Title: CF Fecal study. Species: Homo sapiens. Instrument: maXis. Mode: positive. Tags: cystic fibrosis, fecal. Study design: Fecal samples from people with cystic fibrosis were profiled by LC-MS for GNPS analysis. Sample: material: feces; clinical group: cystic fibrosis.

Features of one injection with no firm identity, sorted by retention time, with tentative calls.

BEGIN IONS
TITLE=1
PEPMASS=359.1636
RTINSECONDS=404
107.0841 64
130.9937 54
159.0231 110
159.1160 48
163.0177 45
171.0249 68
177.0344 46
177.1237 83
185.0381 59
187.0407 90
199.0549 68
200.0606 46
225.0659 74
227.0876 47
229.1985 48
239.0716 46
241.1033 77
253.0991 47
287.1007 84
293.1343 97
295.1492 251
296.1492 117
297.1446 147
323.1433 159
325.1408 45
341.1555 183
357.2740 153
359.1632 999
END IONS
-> Best ion formula, uncertain: C16H27N2O5S+. This scan alone may not settle the call.

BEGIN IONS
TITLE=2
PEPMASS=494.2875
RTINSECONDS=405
95.0852 33
96.0860 57
98.9833 365 H4O4P+
109.0987 136
110.1029 32
123.1147 56
125.0006 89 C2H6O4P+
151.1488 38
155.0110 391 C3H8O5P+
156.0111 33
171.0040 50
173.0205 248 C3H10O6P+
184.0728 887 C5H15NO4P+
185.0779 62
235.2404 60 C17H31+
276.2669 138 C19H34N+
277.2685 32
278.2840 34
322.2744 999 C20H36NO2+ loss of C3H9O6P
323.2792 225
324.0058 35
340.2851 165 C20H38NO3+ loss of C3H7O5P
476.2792 75 C23H43NO7P+ loss of H2O
477.2766 34
492.4210 55
494.2872 455 precursor
END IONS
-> Likely formula C23H44NO8P ([M+H]+, ion C23H45NO8P+). Likely class: Glycerophospholipids.

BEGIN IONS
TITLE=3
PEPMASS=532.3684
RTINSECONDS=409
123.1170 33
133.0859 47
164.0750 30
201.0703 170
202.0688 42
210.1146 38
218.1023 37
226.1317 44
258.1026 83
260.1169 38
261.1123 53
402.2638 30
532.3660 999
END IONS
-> Small ions: 133.0859 C6H13O3+, 123.1170 C9H15+. Commonly read as 133.0859 (polyethylene glycol unit), though other structures fit.

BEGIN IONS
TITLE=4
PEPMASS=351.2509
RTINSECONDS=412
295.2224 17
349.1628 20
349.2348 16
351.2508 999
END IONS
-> Best ion formula, uncertain: C16H35N2O6+. This scan alone may not settle the call.

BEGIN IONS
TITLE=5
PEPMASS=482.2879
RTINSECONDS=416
98.9831 179
155.0096 319 C3H8O5P+
163.1459 37
165.0892 64
242.0411 57 C6H13NO7P+
264.2674 171 C18H34N+
308.3021 54
310.2742 663 C19H36NO2+ loss of C3H9O6P
311.2748 165
313.2715 62
328.2848 180 C19H38NO3+ loss of C3H7O5P
329.2840 60
339.2897 999 C21H39O3+ loss of CH6NO5P
340.2925 264
393.1866 36
395.2570 180 C19H40O6P+ loss of C3H5NO2
396.2571 54
408.2498 53 C19H39NO6P+ loss of C3H6O2
467.3603 51
482.2860 351 precursor
END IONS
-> Tentatively the lipid LPS O-16:1 (C22H44NO8P, [M+H]+).

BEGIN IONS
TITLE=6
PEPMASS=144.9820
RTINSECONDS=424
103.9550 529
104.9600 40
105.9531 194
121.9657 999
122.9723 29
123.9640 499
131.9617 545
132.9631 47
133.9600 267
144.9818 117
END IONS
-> Likely inorganic or metal-containing ion.

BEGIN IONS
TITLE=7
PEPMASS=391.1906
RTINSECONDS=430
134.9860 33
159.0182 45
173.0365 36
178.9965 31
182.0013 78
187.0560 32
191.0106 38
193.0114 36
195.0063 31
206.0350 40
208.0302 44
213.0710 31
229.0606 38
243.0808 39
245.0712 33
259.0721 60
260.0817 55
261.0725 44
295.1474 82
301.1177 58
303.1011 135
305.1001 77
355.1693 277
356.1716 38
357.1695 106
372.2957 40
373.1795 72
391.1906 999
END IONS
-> Best ion formula, uncertain: C25H27O4+.

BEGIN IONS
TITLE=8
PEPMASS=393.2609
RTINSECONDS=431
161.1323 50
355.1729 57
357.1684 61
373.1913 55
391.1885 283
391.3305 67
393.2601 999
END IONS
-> Best ion formula, uncertain: C21H38NaO5+. This scan alone may not settle the call.

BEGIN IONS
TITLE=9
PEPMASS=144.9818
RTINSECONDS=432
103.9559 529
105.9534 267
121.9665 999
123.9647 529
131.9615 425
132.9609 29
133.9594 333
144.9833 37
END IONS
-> Likely inorganic or metal-containing ion.

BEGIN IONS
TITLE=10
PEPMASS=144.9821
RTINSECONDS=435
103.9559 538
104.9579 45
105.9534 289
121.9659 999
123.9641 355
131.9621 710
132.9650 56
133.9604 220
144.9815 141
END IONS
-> Likely inorganic or metal-containing ion.

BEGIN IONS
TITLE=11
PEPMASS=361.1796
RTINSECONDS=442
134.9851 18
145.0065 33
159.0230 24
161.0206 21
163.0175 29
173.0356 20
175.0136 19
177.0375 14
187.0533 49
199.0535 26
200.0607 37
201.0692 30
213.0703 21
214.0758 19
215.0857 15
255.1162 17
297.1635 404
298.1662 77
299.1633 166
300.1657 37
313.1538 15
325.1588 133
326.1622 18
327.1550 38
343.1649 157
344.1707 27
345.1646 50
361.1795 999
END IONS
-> Neutral losses: 2 H2O to 325.1588, CH2O2 + H2O to 297.1635.

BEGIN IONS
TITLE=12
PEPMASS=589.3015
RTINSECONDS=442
124.0764 44 C7H10NO+
163.1462 29
180.1018 280 C10H14NO2+
181.1073 44
239.1233 28
241.1325 23
271.1445 44 C16H19N2O2+
285.1221 26
291.1648 24
293.2043 22
297.1210 58
298.1259 20
299.1389 999 C17H19N2O3+
300.1432 180
301.1537 73 C17H21N2O3+
303.1695 335 C17H23N2O3+
304.1750 60
305.1730 26
404.1933 22
464.2188 73 C26H30N3O5+ loss of C7H11NO
465.2182 51 C30H29N2O3+ loss of C3H12N2O3
466.2253 22
589.2997 120 precursor
END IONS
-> [M+H]+ of C33H40N4O6; a weak lead is C=CC1=C(C)C(Cc2[nH]c(Cc3[nH]c(C=C4NC(=O)C(C)=C4CC)c(C)c3CCC(=O)O)c(CCC(=O)O)c2C)NC1=O or something close to it. Likely class: Tetrapyrroles and derivatives.

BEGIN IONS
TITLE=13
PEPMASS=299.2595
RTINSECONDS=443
95.0857 184 C7H11+
105.0702 152 C8H9+ loss of C10H26O3
107.0851 153 C8H11+ loss of C10H24O3
109.1010 263 C8H13+ loss of C10H22O3
111.1165 206 C8H15+ loss of C10H20O3
119.0850 225 C9H11+ loss of C9H24O3
121.1010 211 C9H13+ loss of C9H22O3
133.1014 318 C10H13+ loss of C8H22O3
135.1161 207 C10H15+ loss of C8H20O3
137.0964 141 C9H13O+ loss of C9H22O2
147.1170 357 C11H15+ loss of C7H20O3
149.1318 216 C11H17+ loss of C7H18O3
151.1108 183 C10H15O+ loss of C8H20O2
153.1265 140 C10H17O+ loss of C8H18O2
161.1315 238 C12H17+ loss of C6H18O3
163.1480 252 C12H19+ loss of C6H16O3
165.1275 296
167.1430 154 C11H19O+ loss of C7H16O2
175.1481 301
179.1429 227
189.1634 191
193.1590 182
207.1750 187
221.2268 172 C16H29+ loss of C2H6O3
245.2267 993 C18H29+ loss of 3 H2O
246.2286 166
263.2371 999 C18H31O+ loss of 2 H2O
264.2398 230
END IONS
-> Best ion formula, uncertain: C18H35O3+.

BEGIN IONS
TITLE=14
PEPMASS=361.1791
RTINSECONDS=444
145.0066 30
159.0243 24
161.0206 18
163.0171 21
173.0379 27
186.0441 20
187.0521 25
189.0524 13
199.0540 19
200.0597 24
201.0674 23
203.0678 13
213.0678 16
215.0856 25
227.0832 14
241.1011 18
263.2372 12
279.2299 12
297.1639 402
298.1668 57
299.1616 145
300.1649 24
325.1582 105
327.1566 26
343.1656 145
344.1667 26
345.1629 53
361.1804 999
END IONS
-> Neutral losses: 2 H2O to 325.1582, CH2O2 + H2O to 297.1639.

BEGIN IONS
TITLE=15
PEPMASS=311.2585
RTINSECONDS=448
95.0843 27
105.0703 30
109.1006 39
121.0992 32
131.0848 25
135.1142 34
137.1319 23
141.0913 26
145.1001 38
147.1160 214 C11H15+ loss of C8H20O3
148.1209 31
151.1487 22
153.1265 30
163.1107 26
163.1477 26
165.1283 53
167.1415 24
173.1310 35
181.1583 41 C12H21O+ loss of C7H14O2
233.2224 39
243.2106 134 C18H27+ loss of CH8O3
244.2128 41
261.2216 164 C18H29O+ loss of CH6O2
262.2245 58
279.2318 999 C18H31O2+ loss of CH4O
280.2352 165
294.2428 33
311.2578 233 precursor
END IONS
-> Tentatively the lipid FA 18:2;O methyl ester (C19H34O3, [M+H]+).

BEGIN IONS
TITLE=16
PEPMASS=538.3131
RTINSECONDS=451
95.0881 51
98.9842 56 H4O4P+
106.0506 105 C3H8NO3+
121.1002 69 C9H13+
155.0094 129 C3H8O5P+
173.0207 53 C3H10O6P+
184.0733 45 C5H15NO4P+
186.0166 46 C3H9NO6P+
242.0447 28
260.0498 83
279.2686 149 C19H35O+
280.2756 43
353.3047 999 C22H41O3+ loss of C3H8NO6P
353.3583 29
354.3054 368
355.3087 52
366.3000 111 C22H40NO3+ loss of C3H9O6P
367.2998 65
433.2701 276 C22H42O6P+ loss of C3H7NO3
434.2724 98
520.3058 181 C25H47NO8P+ loss of H2O
521.3043 107
538.3111 85 precursor
END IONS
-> Tentatively the lipid LPS 19:1 (C25H48NO9P, [M+H]+).

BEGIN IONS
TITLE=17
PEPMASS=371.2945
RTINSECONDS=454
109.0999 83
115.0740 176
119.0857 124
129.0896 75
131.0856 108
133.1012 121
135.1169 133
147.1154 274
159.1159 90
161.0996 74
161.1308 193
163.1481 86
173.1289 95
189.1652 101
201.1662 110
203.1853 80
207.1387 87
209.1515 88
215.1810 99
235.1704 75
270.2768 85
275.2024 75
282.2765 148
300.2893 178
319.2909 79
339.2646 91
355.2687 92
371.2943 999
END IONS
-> The ion is C25H39O2+.

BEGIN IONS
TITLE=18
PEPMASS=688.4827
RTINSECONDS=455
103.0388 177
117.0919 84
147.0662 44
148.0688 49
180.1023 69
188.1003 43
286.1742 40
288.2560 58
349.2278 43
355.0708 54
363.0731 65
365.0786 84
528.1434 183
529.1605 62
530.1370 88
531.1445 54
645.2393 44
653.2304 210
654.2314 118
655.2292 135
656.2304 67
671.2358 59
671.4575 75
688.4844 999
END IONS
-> Neutral losses: NH3 to 671.4575. Small ions: 103.0388 C4H7O3+.

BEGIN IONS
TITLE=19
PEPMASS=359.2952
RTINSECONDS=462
95.0853 79 C7H11+
107.0846 126 C8H11+
109.1016 92 C8H13+
121.1011 141 C9H13+
123.1161 113 C9H15+
133.1004 97 C10H13+
135.1168 264 C10H15+
147.1188 72
149.1336 359
151.1099 81
161.1317 61 C12H17+ loss of C12H22O2
163.1478 179 C12H19+ loss of C12H20O2
175.1488 114 C13H19+ loss of C11H20O2
177.1630 116 C13H21+ loss of C11H18O2
189.1633 63 C14H21+ loss of C10H18O2
191.1795 97 C14H23+ loss of C10H16O2
195.1373 212 C12H19O2+ loss of C12H20
203.1786 97 C15H23+ loss of C9H16O2
209.1533 78 C13H21O2+ loss of C11H18
235.1685 58 C15H23O2+ loss of C9H16
245.2274 69 C18H29+ loss of C6H10O2
249.1826 145
263.2024 95
277.2166 58 C18H29O2+ loss of C6H10
297.1642 133
323.2732 173 C24H35+ loss of 2 H2O
341.2830 156 C24H37O+ loss of H2O
359.2940 999 precursor
END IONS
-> The ion is C24H39O2+. Likely class: Steroids and steroid derivatives. Possibly formed in the source.
